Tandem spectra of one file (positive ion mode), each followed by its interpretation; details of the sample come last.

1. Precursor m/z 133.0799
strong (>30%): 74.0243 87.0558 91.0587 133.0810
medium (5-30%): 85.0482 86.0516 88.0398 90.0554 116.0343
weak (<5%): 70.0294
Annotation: [M+H]+ of C4H9N3O2, probably Creatine, CN(CC(=O)O)C(=N)N. Likely class: Carboxylic acids and derivatives. The selected precursor is its M+1 isotope peak. The spectrum may be mixed. Eluted at 7.4 min. CE 35.

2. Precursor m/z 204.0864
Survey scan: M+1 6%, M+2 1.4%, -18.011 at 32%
strong (>30%): 84.0813 [C5H10N+] 126.0551 [C6H8NO2+ loss of C2H6O3] 138.0550 [C7H8NO2+ loss of CH6O3] 144.0655 [C6H10NO3+ loss of C2H4O2]
medium (5-30%): 60.0452 [C2H6NO+] 84.0450 [C4H6NO+] 85.0290 [C4H5O2+] 96.0449 [C5H6NO+] 97.0288 [C5H5O2+] 98.0605 [C5H8NO+] 129.1023 130.0865 [C6H12NO2+ loss of C2H2O3] 147.1132 168.0651 [C8H10NO3+ loss of 2 H2O]
Annotation: [M+H-H2O]+ of C8H15NO6; probably N-acetylglucosamine, CC(=O)NC1C(O)OC(CO)C(O)C1O or a near isomer. Likely class: Organooxygen compounds. Eluted at 8.8 min. CE 35.
Candidates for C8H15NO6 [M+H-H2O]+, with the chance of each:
N-acetylglucosamine, CC(=O)NC1C(O)OC(CO)C(O)C1O 0.25
N-Acetyl-D-Mannosamine, CC(=O)NC(C=O)C(O)C(O)C(O)CO 0.05
something else 0.70

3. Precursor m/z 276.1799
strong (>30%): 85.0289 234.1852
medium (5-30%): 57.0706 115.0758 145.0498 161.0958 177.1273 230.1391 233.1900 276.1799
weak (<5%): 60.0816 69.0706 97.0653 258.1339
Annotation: Low-mass fragments fit 115.0758 C6H11O2+, 85.0289 C4H5O2+, 57.0706 C4H9+. Possible markers: 85.0289 (the acylcarnitine marker). No formula scored well. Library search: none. The spectrum may be mixed. Eluted at 3.8 min. CE 35.

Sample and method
Organism or sample type: Mus musculus
Mass spectrometer: Thermo Q Exactive Orbitrap
Method: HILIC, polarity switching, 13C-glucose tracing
Material: placenta
Genotype: wild type
Run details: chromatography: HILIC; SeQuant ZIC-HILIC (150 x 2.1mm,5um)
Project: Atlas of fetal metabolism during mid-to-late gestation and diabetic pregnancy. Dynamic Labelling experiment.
